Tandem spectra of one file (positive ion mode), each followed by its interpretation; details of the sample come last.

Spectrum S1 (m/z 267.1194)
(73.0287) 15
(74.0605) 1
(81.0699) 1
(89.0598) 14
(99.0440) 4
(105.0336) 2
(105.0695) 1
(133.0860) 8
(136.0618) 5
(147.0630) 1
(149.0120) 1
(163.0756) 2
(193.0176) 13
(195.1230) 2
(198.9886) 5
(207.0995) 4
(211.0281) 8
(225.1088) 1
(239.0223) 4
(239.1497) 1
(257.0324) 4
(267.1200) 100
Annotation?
Ion C12H20NaO5+, likely [M+Na]+ of C12H20O5; structure open. A better scan would help confirm this. Retention time: 1.1 min.
Peaks:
  267.1200 = C12H20NaO5+ (precursor)
  225.1088 = C10H18NaO4+
  207.0995 = C10H16NaO3+
  195.1230 = C8H19O5+
  163.0756 = C10H11O2+
  133.0860 = C6H13O3+
  105.0695 = C8H9+
  105.0336 = C7H5O+
  99.0440 = C5H7O2+
  89.0598 = C4H9O2+
  81.0699 = C6H9+
  73.0287 = C3H5O2+

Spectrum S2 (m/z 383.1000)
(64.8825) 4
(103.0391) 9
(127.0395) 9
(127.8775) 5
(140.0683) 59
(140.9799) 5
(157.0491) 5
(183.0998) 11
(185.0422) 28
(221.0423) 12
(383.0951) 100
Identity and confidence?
By mass alone: 127.0395 C6H7O3+, 103.0391 C4H7O3+. No formula scored well. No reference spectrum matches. Retention time: 1.1 min.

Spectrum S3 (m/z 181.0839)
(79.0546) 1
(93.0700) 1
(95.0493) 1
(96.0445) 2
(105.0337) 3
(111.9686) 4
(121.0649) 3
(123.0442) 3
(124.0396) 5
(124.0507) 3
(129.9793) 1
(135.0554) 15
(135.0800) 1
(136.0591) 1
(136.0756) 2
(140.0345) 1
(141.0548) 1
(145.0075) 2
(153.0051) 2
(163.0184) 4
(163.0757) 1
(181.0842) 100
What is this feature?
Best ion formula, uncertain: C8H14NaO3+. A better scan would help confirm this. Retention time: 1.2 min.

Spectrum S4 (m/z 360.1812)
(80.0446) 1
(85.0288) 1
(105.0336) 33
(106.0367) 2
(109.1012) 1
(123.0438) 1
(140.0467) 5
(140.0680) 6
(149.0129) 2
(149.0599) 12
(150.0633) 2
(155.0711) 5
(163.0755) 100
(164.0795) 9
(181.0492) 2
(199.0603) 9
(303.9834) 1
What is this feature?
Tentatively Di(propylene glycol) dibenzoate, CC(COCC(C)OC(=O)c1ccccc1)OC(=O)c1ccccc1 (C20H22O5, [M+NH4]+). Retention time: 1.1 min.
Ranked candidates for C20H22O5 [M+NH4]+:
  Di(propylene glycol) dibenzoate, CC(COCC(C)OC(=O)c1ccccc1)OC(=O)c1ccccc1, p=0.61
  2-(2-benzoyloxypropoxy)propyl benzoate, CC(COC(=O)c1ccccc1)OCC(C)OC(=O)c1ccccc1, p=0.14
  2-(1-benzoyloxypropan-2-yloxy)propyl benzoate, CC(COC(=O)c1ccccc1)OC(C)COC(=O)c1ccccc1, p=0.06
  3-(3-benzoyloxypropoxy)propyl benzoate, O=C(OCCCOCCCOC(=O)c1ccccc1)c1ccccc1, p=0.04
  something else, p=0.15
Peaks:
  199.0603 = C9H11O5+
  163.0755 = C10H11O2+
  155.0711 = C8H11O3+
  149.0599 = C9H9O2+
  105.0336 = C7H5O+

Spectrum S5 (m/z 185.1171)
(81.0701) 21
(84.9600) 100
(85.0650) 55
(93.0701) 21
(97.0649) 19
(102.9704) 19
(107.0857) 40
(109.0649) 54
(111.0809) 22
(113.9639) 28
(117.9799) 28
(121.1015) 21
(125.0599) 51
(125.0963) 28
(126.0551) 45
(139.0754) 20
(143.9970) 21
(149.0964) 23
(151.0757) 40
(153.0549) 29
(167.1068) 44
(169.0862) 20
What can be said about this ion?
Ion C10H17O3+, likely [M+H]+ of C10H16O3; structure open. Retention time: 1.3 min.
Peaks:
  169.0862 = C9H13O3+
  167.1068 = C10H15O2+
  151.0757 = C9H11O2+
  149.0964 = C10H13O+
  139.0754 = C8H11O2+
  125.0963 = C8H13O+
  125.0599 = C7H9O2+
  121.1015 = C9H13+
  111.0809 = C7H11O+
  109.0649 = C7H9O+
  107.0857 = C8H11+
  97.0649 = C6H9O+
  93.0701 = C7H9+
  85.0650 = C5H9O+
  81.0701 = C6H9+

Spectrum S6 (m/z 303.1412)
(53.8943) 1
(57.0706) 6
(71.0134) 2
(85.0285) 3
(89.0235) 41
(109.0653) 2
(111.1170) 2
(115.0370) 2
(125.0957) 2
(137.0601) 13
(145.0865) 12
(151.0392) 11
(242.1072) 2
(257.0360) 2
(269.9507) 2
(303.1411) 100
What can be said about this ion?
Best ion formula, uncertain: C12H24NaO7+. This ion alone may not settle the call. Retention time: 1.1 min.
Peaks:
  303.1411 = C12H24NaO7+ (precursor)
  151.0392 = C8H7O3+
  145.0865 = C7H13O3+
  137.0601 = C8H9O2+
  125.0957 = C8H13O+
  115.0370 = C3H8NaO3+
  111.1170 = C8H15+
  109.0653 = C7H9O+
  89.0235 = C3H5O3+
  85.0285 = C4H5O2+
  71.0134 = C3H3O2+
  57.0706 = C4H9+

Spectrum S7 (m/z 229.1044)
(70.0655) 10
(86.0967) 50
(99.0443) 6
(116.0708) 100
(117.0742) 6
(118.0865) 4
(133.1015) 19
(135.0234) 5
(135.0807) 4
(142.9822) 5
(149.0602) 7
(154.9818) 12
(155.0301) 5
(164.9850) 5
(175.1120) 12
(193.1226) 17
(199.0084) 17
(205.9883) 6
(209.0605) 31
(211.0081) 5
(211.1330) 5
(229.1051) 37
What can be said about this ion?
By mass alone: 86.0967 C5H12N+, 70.0655 C4H8N+. Often a marker: 86.0967 (leucine or isoleucine immonium); isomers are possible. No formula scored well. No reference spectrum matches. Retention time: 1.2 min.

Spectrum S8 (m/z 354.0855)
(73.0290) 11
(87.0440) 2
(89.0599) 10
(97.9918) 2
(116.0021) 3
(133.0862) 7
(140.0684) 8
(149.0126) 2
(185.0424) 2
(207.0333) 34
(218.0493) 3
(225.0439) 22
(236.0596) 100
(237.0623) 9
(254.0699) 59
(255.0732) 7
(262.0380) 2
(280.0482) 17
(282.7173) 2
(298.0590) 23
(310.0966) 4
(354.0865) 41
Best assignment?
Mass differences fit C5H7NO3 to 225.0439. By mass alone: 89.0599 C4H9O2+, 73.0290 C3H5O2+. No formula scored well. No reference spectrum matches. Retention time: 1.3 min.

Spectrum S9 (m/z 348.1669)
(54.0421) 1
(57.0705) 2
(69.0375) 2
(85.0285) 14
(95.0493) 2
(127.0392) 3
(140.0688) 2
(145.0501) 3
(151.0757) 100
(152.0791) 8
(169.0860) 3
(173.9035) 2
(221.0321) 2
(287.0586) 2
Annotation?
Likely COc1cc(CCO)ccc1OC1OC(CO)C(O)C(O)C1O or a close isomer (C15H22O8, [M+NH4]+). Likely class: Organooxygen compounds. Retention time: 1.2 min.
Ranked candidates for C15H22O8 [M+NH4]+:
  COc1cc(CCO)ccc1OC1OC(CO)C(O)C(O)C1O, p=0.12
  COc1cc(CCOC2OC(CO)C(O)C(O)C2O)ccc1O, p=0.08
  COc1ccc(CCO)cc1OC1OC(CO)C(O)C(O)C1O (in silico), p=0.03
  something else, p=0.77
Peaks:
  151.0757 = C9H11O2+
  85.0285 = C4H5O2+

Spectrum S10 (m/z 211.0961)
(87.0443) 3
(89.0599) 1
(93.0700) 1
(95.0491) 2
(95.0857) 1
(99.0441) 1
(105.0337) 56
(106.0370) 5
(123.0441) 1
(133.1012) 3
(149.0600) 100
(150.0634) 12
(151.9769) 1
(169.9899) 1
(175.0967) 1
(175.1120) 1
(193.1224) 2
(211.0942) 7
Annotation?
Tentatively 2-(2-Hydroxyethoxy)ethyl benzoate, O=C(OCCOCCO)c1ccccc1 or a related isomer (C11H14O4, [M+H]+). Likely class: Benzene and substituted derivatives. Retention time: 1.2 min.
Ranked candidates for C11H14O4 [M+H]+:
  2-(2-Hydroxyethoxy)ethyl benzoate, O=C(OCCOCCO)c1ccccc1, p=0.44
  something else, p=0.56
Peaks:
  149.0600 = C9H9O2+
  105.0337 = C7H5O+

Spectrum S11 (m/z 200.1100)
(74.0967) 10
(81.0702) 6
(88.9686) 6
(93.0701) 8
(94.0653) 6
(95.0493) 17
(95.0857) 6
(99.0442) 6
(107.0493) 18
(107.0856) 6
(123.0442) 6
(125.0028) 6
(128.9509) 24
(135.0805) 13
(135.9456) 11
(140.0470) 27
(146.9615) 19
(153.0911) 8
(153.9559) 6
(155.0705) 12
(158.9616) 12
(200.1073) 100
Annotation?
Ion C13H14NO+, likely [M+H]+ of C13H13NO; structure open. Retention time: 1.2 min.

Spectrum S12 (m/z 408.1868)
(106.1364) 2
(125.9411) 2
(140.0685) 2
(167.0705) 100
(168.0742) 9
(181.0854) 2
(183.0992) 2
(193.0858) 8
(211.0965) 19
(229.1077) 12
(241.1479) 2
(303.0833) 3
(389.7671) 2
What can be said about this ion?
Tentatively COc1cc(CC(O)CO)cc(OC)c1OC1OC(CO)C(O)C(O)C1O or a related isomer (C17H26O10, [M+NH4]+). Retention time: 1.1 min.
Ranked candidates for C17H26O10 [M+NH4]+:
  COc1cc(CC(O)CO)cc(OC)c1OC1OC(CO)C(O)C(O)C1O, p=0.53
  Todatriol glucoside, COc1cc(CC(O)COC2OC(CO)C(O)C(O)C2O)cc(O)c1OC, p=0.10
  COc1cc(CC(O)COC2OC(CO)C(O)C(O)C2O)cc(OC)c1O, p=0.06
  something else, p=0.31
Peaks:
  229.1077 = C11H17O5+
  211.0965 = C11H15O4+
  193.0858 = C11H13O3+
  167.0705 = C9H11O3+

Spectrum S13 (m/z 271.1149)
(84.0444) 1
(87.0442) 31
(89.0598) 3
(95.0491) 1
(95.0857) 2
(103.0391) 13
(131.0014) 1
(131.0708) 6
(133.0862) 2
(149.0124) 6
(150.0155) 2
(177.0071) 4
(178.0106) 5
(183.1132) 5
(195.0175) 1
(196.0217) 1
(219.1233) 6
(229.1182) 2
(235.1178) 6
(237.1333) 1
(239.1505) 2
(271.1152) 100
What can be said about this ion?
Best ion formula, uncertain: C11H20NaO6+. This ion alone may not settle the call. Retention time: 1.1 min.
Peaks:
  271.1152 = C11H20NaO6+ (precursor)
  235.1178 = C10H19O6+
  219.1233 = C10H19O5+
  133.0862 = C6H13O3+
  131.0708 = C6H11O3+
  103.0391 = C4H7O3+
  95.0857 = C7H11+
  89.0598 = C4H9O2+
  87.0442 = C4H7O2+

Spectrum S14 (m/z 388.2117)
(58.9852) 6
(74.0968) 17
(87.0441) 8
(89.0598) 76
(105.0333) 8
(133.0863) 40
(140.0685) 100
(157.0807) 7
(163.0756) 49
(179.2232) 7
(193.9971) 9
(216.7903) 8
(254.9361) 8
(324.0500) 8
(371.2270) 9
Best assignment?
Best ion formula, uncertain: C22H30NO5+. A better scan would help confirm this. Retention time: 1.2 min.
Peaks:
  163.0756 = C10H11O2+
  105.0333 = C7H5O+
  87.0441 = C4H7O2+
  74.0968 = C4H12N+

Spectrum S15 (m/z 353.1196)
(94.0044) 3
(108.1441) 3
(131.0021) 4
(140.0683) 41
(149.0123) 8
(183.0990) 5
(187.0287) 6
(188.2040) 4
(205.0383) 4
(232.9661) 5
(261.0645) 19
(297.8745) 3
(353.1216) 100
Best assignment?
Best ion formula, uncertain: C15H22NaO8+. A better scan would help confirm this. Retention time: 1.1 min.

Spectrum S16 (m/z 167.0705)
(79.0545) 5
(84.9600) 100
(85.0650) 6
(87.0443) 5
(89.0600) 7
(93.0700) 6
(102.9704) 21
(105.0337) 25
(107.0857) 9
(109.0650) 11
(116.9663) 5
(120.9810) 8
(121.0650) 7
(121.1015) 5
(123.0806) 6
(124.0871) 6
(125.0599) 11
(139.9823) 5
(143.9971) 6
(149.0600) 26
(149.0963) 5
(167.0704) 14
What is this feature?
Ion C9H11O3+, likely [M+H]+ of C9H10O3; structure open. Some main peaks are unassigned, so the spectrum may be mixed. Retention time: 1.2 min.

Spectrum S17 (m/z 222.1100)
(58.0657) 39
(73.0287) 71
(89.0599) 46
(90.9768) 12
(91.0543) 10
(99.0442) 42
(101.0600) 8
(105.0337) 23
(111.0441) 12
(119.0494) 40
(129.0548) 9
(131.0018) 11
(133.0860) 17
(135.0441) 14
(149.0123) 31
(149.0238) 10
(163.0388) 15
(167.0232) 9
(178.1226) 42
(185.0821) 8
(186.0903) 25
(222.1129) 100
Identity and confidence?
Ion C12H16NO3+, likely [M+H]+ of C12H15NO3; structure open. Retention time: 1.1 min.
Peaks:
  222.1129 = C12H16NO3+ (precursor)
  178.1226 = C11H16NO+
  163.0388 = C9H7O3+
  149.0238 = C8H5O3+
  135.0441 = C8H7O2+
  129.0548 = C6H9O3+
  119.0494 = C8H7O+
  111.0441 = C6H7O2+
  105.0337 = C7H5O+
  101.0600 = C5H9O2+
  99.0442 = C5H7O2+
  91.0543 = C7H7+
  73.0287 = C3H5O2+
  58.0657 = C3H8N+

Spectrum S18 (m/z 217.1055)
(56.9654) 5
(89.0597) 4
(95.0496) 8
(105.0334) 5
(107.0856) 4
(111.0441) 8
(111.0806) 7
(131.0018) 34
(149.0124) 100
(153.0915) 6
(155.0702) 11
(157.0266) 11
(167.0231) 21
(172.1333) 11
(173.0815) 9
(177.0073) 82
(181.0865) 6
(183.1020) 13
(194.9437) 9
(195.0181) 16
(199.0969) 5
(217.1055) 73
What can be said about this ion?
Best ion formula, uncertain: C9H14N4NaO+. A better scan would help confirm this. Some main peaks are unassigned, so the spectrum may be mixed. Retention time: 1.2 min.

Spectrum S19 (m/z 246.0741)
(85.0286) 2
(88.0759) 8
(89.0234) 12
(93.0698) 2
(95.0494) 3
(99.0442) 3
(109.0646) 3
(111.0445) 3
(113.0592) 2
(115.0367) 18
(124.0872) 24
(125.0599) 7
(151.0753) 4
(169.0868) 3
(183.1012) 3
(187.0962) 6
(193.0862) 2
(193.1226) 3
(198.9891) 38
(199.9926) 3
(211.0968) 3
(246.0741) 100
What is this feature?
Best ion formula, uncertain: C11H13NNaO4+. A better scan would help confirm this. Retention time: 1.3 min.

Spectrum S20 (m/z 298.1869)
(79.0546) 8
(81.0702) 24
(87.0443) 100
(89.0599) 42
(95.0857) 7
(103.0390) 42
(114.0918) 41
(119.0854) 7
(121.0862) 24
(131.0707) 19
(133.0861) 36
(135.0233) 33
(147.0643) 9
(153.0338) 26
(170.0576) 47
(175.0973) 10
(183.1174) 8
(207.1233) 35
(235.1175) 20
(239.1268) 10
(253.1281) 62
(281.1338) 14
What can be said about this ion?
Best ion formula, uncertain: C12H28NO7+. A better scan would help confirm this. Retention time: 1.1 min.
Peaks:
  253.1281 = C10H21O7+
  235.1175 = C10H19O6+
  207.1233 = C9H19O5+
  133.0861 = C6H13O3+
  131.0707 = C6H11O3+
  121.0862 = C5H13O3+
  119.0854 = C9H11+
  103.0390 = C4H7O3+
  95.0857 = C7H11+
  89.0599 = C4H9O2+
  87.0443 = C4H7O2+
  81.0702 = C6H9+
  79.0546 = C6H7+

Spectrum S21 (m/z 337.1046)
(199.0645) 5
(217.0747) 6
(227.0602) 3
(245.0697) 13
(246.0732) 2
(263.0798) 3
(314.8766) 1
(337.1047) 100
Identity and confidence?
Best ion formula, uncertain: C18H18NaO5+. A better scan would help confirm this. Retention time: 1.1 min.

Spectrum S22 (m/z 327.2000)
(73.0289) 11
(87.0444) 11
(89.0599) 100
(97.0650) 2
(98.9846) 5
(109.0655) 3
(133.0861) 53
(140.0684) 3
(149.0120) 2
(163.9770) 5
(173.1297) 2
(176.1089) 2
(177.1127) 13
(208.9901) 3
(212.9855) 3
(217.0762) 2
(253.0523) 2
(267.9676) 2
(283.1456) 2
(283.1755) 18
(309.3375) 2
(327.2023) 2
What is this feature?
Tentatively heptaethylene glycol, OCCOCCOCCOCCOCCOCCOCCO (C14H30O8, [M+H]+). Retention time: 1.1 min.
Ranked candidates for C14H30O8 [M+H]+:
  heptaethylene glycol, OCCOCCOCCOCCOCCOCCOCCO, p=0.58
  something else, p=0.42
Peaks:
  327.2023 = C14H31O8+ (precursor)
  283.1755 = C12H27O7+
  177.1127 = C8H17O4+
  133.0861 = C6H13O3+
  89.0599 = C4H9O2+
  87.0444 = C4H7O2+
  73.0289 = C3H5O2+

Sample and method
Organism: Homo sapiens
MS platform: Q Exactive
Sample metadata: method: C18 reverse phase, positive ESI, Q Exactive; time: day 3; extract: ethanol-water (9:1); material: feces
